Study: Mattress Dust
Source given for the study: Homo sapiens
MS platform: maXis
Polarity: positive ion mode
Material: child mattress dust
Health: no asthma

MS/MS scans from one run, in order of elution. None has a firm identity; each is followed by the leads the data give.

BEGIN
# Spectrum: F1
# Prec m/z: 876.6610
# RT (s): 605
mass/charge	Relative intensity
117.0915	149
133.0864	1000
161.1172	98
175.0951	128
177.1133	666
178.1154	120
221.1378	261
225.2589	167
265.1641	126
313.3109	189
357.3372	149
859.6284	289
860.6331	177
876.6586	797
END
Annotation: Tentatively CCCCCCCCCCCCCCCCOCCOCCOCCOCCOCCOCCOCCOCCOCCOCCOCCOCCOCCOCCO or a related isomer (C44H90O15, [M+NH4]+). (p = 0.51).
Chance of each structure for C44H90O15 [M+NH4]+: CCCCCCCCCCCCCCCCOCCOCCOCCOCCOCCOCCOCCOCCOCCOCCOCCOCCOCCOCCO: 33% | something else: 67%
Fragment ions: 117.0915: C6H13O2+ | 161.1172: C8H17O3+ | 175.0951: C8H15O4+ | 221.1378: C10H21O5+ | 225.2589: C16H33+ | 265.1641: C12H25O6+ | 313.3109: C20H41O2+ | 357.3372: C22H45O3+ | 859.6284: C44H91O15+ (NH3 lost) | 860.6331: C43H90NO15+ (CH4 lost) | 876.6586: C44H94NO15+ (precursor)

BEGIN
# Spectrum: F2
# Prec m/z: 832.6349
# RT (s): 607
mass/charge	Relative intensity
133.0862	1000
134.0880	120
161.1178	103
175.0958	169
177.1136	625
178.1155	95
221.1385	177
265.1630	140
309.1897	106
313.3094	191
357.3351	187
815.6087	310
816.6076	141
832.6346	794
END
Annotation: Likely formula C42H86O14 ([M+NH4]+, ion C42H90NO14+). (p = 0.80).
Chance of each structure for C42H86O14 [M+NH4]+: CCCCCCCCCCCCCCCCOCCOCCOCCOCCOCCOCCOCCOCCOCCOCCOCCOCCOCCO: 26% | something else: 74%
Fragment ions: 161.1178: C8H17O3+ | 175.0958: C8H15O4+ | 221.1385: C10H21O5+ | 265.1630: C12H25O6+ | 309.1897: C14H29O7+ | 313.3094: C20H41O2+ | 357.3351: C22H45O3+ | 815.6087: C42H87O14+ (NH3 lost) | 816.6076: C41H86NO14+ (CH4 lost) | 832.6346: C42H90NO14+ (precursor)

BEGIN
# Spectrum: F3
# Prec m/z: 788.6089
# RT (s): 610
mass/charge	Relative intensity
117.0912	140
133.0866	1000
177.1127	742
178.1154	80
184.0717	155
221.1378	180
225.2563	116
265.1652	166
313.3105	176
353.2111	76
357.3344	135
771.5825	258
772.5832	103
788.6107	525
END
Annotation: Tentatively CCCCCCCCCCCCCCCCOCCOCCOCCOCCOCCOCCOCCOCCOCCOCCOCCOCCO or a related isomer (C40H82O13, [M+NH4]+). (p = 0.51).
Chance of each structure for C40H82O13 [M+NH4]+: CCCCCCCCCCCCCCCCOCCOCCOCCOCCOCCOCCOCCOCCOCCOCCOCCOCCO: 35% | CCCCCCCCCCCCC(CC)COCCOCCOCCOCCOCCOCCOCCOCCOCCOCCOCCOCCO: 3% | something else: 62%
Fragment ions: 117.0912: C6H13O2+ | 221.1378: C10H21O5+ | 225.2563: C16H33+ | 265.1652: C12H25O6+ | 313.3105: C20H41O2+ | 353.2111: C23H29O3+ | 357.3344: C22H45O3+ | 771.5825: C40H83O13+ (NH3 lost) | 788.6107: C40H86NO13+ (precursor)

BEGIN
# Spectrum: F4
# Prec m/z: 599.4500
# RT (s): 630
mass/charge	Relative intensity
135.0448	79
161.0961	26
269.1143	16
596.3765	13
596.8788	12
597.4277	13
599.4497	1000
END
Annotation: Best ion formula, uncertain: C32H64NaO8+. Another ion of the same compound would help confirm this. (p = 0.71).
Fragment ions: 135.0448: C8H7O2+ | 161.0961: C11H13O+ | 599.4497: C32H64NaO8+ (precursor)

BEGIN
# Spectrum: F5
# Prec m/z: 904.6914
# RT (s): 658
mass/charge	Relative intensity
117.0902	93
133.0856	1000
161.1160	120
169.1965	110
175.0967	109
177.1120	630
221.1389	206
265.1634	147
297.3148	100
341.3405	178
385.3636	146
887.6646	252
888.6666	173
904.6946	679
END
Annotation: Tentatively CCCCCCCCCCCCCCCCCCOCCOCCOCCOCCOCCOCCOCCOCCOCCOCCOCCOCCOCCOCCO or a related isomer (C46H94O15, [M+NH4]+). (p = 0.50).
Chance of each structure for C46H94O15 [M+NH4]+: CCCCCCCCCCCCCCCCCCOCCOCCOCCOCCOCCOCCOCCOCCOCCOCCOCCOCCOCCOCCO: 35% | something else: 65%
Fragment ions: 117.0902: C6H13O2+ | 161.1160: C8H17O3+ | 169.1965: C12H25+ | 175.0967: C8H15O4+ | 221.1389: C10H21O5+ | 265.1634: C12H25O6+ | 297.3148: C20H41O+ | 341.3405: C22H45O2+ | 385.3636: C24H49O3+ | 887.6646: C46H95O15+ (NH3 lost) | 888.6666: C45H94NO15+ (CH4 lost) | 904.6946: C46H98NO15+ (precursor)

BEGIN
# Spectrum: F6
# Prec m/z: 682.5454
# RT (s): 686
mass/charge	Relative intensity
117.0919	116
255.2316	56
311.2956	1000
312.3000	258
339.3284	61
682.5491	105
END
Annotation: Formula candidates: C43H72NO5+ (100% of fragment height).

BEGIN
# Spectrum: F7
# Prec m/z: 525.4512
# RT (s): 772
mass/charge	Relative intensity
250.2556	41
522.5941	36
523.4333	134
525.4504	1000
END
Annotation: Best ion formula, uncertain: C32H61O5+.
